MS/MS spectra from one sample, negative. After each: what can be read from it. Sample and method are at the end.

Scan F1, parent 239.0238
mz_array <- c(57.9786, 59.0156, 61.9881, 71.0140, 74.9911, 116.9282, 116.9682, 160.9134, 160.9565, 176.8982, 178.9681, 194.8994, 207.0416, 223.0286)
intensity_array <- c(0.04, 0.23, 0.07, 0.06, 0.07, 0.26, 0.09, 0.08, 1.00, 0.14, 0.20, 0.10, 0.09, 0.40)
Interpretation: By mass alone: 71.0140 C3H3O2-, 59.0156 C2H3O2-. Candidate ion formulas, none certain: C7H13O5P2-, score 0.20. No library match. The spectrum may be mixed. Retention 221 s. Collision energy 30.

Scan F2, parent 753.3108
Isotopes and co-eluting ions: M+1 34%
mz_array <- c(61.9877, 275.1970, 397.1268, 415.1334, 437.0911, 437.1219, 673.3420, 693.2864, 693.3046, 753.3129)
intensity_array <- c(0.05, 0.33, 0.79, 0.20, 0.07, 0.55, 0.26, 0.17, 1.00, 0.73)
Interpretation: Losses from the precursor: C2H4O2 to 693.2864, HPO3 to 673.3420. No formula scored well. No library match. Retention 209 s. Collision energy 30.

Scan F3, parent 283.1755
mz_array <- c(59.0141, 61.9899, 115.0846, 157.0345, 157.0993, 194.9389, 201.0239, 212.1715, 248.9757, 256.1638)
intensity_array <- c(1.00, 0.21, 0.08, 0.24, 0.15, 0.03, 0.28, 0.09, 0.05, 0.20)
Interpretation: By mass alone: 59.0141 C2H3O2-. Candidate ion formulas, none certain: C13H23N4O3-, score 0.19; C12H27O7-, score 0.18. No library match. The spectrum may be mixed. Retention 226 s. Collision energy 30.

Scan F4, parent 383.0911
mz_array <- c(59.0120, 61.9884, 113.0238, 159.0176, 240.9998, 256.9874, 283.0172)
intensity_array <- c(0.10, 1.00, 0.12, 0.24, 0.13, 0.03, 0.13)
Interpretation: By mass alone: 59.0120 C2H3O2-. Candidate ion formulas, none certain: C12H19N2O12-, score 0.16. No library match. Retention 214 s. Collision energy 30.

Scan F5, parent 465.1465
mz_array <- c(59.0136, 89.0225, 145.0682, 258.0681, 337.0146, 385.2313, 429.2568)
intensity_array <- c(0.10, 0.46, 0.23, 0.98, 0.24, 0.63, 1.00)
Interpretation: By mass alone: 89.0225 C3H5O3-, 59.0136 C2H3O2-. No formula scored well. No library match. The spectrum may be mixed. Retention 203 s. Collision energy 30.

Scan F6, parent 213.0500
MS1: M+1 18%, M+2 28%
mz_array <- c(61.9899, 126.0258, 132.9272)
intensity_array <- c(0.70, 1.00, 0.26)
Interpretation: Tentative composition C8H9N2O5-. Another ion of the same compound would help confirm this. Some main peaks are unassigned, so the spectrum may be mixed. Retention 213 s. Collision energy 30.

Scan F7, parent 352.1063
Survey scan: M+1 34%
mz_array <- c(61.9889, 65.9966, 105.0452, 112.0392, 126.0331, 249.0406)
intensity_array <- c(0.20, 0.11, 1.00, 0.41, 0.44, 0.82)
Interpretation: Candidate ion formulas, none certain: C15H19N3O5P-, score 0.21. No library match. Retention 226 s. Collision energy 30.

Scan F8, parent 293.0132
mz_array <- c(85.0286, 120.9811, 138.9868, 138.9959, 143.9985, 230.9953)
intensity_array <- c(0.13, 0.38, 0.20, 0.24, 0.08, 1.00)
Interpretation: Candidate ion formulas, none certain: C13H10ClN2O2S-, score 0.47. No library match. Retention 220 s. Collision energy 30.

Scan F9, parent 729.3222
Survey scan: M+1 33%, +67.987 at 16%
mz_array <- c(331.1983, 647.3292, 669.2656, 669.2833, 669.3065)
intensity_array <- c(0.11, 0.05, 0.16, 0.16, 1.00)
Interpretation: Losses from the precursor: C2H4O2 to 669.3065. No formula scored well. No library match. Retention 209 s. Collision energy 30.

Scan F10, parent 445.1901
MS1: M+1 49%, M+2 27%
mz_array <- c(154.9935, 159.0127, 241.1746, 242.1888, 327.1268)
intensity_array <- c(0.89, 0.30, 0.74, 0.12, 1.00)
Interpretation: Candidate ion formulas, none certain: C22H29N4O4S-, score 0.22. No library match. Retention 202 s. Collision energy 30.

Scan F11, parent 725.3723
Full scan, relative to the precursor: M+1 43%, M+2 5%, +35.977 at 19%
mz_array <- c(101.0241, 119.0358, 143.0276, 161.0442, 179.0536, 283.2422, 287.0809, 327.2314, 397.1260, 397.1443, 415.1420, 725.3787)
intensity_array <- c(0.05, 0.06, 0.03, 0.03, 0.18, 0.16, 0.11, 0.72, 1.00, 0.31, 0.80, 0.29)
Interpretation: Candidate ion formulas, none certain: C41H57O9S-, score 0.33. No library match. Retention 198 s. Collision energy 30.

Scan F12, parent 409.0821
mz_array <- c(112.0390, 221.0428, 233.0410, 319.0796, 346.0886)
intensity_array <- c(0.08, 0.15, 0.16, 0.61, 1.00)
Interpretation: Candidate ion formulas, none certain: C16H17N4O7S-, score 0.12. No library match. Retention 196 s. Collision energy 30.

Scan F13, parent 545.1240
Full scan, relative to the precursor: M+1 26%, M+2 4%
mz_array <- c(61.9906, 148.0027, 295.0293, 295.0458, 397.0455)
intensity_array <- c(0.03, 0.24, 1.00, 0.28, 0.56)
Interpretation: Candidate ion formulas, none certain: C21H25N2O15-, score 0.31. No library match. Retention 202 s. Collision energy 30.

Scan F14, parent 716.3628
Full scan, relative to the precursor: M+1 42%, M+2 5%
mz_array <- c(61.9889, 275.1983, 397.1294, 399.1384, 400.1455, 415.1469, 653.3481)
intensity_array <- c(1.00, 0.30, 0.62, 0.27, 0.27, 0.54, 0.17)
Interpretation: Candidate ion formulas, none certain: C38H54NO12-, score 0.26. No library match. Retention 205 s. Collision energy 30.

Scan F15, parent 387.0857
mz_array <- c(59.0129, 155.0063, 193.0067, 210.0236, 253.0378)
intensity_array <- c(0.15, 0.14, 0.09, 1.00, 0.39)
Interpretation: By mass alone: 59.0129 C2H3O2-. Candidate ion formulas, none certain: C15H19N2O8S-, score 0.43. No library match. The spectrum may be mixed. Retention 203 s. Collision energy 30.

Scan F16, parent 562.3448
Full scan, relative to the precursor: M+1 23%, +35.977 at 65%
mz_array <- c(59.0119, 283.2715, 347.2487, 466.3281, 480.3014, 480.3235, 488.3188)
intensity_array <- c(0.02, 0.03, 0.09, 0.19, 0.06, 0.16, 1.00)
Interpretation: Tentative composition C26H54NNaO8P-. Another ion of the same compound would help confirm this. Retention 191 s. Collision energy 30.

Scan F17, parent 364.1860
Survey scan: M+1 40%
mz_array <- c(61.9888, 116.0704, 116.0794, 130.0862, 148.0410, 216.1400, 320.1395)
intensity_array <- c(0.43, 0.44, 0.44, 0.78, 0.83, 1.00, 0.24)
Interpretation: By mass alone: 116.0704 C5H10NO2-. Candidate ion formulas, none certain: C18H26N3O5-, score 0.48. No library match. Retention 193 s. Collision energy 30.

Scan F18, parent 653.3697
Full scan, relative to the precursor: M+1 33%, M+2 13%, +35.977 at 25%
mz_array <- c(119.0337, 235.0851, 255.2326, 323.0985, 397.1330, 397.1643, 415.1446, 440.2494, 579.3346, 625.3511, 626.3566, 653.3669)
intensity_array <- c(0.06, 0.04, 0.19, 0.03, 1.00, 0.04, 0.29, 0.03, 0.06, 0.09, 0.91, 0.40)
ann <- c("C4H7O4-", NA, "C16H31O2-", NA, "C15H25O12-", NA, "C15H27O13-", NA, "C28H51O12- (loss of C3H6O2)", NA, NA, "precursor")
Interpretation: Tentative composition C31H57O14-. Retention 206 s. Collision energy 30.

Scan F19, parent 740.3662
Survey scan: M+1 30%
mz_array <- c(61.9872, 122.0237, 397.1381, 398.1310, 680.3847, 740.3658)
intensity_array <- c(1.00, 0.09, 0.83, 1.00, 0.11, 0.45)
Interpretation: Candidate ion formulas, none certain: C40H54NO12-, score 0.15. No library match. Retention 204 s. Collision energy 30.

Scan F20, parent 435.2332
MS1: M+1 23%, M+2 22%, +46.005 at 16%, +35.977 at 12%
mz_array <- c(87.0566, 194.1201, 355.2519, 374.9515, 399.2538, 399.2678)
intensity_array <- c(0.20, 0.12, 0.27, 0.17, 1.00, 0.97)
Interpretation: Losses from the precursor: HCl to 399.2538. By mass alone: 87.0566 C3H7N2O-. No formula scored well. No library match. Retention 207 s. Collision energy 30.

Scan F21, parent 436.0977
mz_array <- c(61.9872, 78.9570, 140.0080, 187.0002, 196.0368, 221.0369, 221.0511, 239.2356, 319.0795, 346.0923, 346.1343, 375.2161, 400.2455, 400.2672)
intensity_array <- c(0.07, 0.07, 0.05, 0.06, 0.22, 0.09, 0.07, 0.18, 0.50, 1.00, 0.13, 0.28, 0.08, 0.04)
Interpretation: Candidate ion formulas, none certain: C19H22N3O5S2-, score 0.12. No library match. The spectrum may be mixed. Retention 195 s. Collision energy 30.

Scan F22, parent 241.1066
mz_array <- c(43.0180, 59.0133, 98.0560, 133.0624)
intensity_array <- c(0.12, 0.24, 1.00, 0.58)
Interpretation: Tentative composition C12H17O5-. A better scan would help confirm this. Some main peaks are unassigned, so the spectrum may be mixed. The spectrum may be mixed. Retention 225 s. Collision energy 30.

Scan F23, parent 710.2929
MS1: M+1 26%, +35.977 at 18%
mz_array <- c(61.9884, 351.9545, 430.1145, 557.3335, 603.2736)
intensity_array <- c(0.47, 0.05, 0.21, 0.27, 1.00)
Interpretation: Candidate ion formulas, none certain: C34H49NO13P-, score 0.26. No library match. Retention 222 s. Collision energy 30.

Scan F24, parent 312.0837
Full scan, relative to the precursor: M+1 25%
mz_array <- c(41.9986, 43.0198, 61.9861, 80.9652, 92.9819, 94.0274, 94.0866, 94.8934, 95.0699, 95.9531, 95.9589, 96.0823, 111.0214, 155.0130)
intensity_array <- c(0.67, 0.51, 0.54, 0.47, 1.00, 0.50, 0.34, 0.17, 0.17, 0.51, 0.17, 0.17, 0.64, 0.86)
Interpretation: By mass alone: 96.0823 C6H10N-, 43.0198 C2H3O-. No formula scored well. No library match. Retention 200 s. Collision energy 30.

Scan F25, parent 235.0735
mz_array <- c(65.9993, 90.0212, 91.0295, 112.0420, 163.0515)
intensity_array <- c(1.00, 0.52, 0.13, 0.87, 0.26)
ann <- c("C3NO-", "C2H4NO3-", "C5H3N2-", "C5H6NO2-", "C8H7N2O2- (loss of C3H4O2)")
Interpretation: Likely diethyl (E)-2,4-dicyanopent-2-enedioate, CCOC(=O)C(C#N)=CC(C#N)C(=O)OCC (C11H12N2O4, [M-H]-). Likely class: Carboxylic acids and derivatives. (p = 0.73). Retention 194 s. Collision energy 30.
Structure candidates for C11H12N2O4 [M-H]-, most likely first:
- diethyl (E)-2,4-dicyanopent-2-enedioate, CCOC(=O)C(C#N)=CC(C#N)C(=O)OCC (0.73)
- not listed (0.27)

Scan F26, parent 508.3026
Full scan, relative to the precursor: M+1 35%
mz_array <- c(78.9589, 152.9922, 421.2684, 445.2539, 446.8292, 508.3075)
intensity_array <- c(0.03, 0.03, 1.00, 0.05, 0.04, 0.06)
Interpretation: Tentative composition C24H47NO8P-. Retention 221 s. Collision energy 30.

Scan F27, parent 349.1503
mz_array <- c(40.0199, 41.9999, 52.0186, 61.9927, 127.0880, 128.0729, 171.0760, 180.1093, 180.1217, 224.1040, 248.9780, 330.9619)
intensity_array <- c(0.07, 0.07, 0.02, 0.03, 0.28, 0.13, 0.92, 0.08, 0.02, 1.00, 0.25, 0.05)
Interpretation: By mass alone: 40.0199 C2H2N-. Candidate ion formulas, none certain: C16H21N4O5-, score 0.28. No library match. Retention 213 s. Collision energy 30.

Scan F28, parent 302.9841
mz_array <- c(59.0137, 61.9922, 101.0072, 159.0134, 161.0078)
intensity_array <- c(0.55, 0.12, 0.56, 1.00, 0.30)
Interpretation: By mass alone: 59.0137 C2H3O2-. Candidate ion formulas, none certain: C10H8ClN2O5S-, score 0.28. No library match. The spectrum may be mixed. Retention 218 s. Collision energy 30.

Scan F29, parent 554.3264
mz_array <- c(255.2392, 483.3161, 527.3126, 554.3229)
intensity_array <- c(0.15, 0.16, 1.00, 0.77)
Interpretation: Tentative composition C26H51NO9P-. The selected precursor is its M+2 isotope peak. Retention 224 s. Collision energy 30.

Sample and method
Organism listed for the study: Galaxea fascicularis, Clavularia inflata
MS platform: ABI Sciex 6600 TripleTOF
Material: whole coral holobiont
Time: 72 h
Method: HILIC, negative mode
Treatment: control (27 °C)
Run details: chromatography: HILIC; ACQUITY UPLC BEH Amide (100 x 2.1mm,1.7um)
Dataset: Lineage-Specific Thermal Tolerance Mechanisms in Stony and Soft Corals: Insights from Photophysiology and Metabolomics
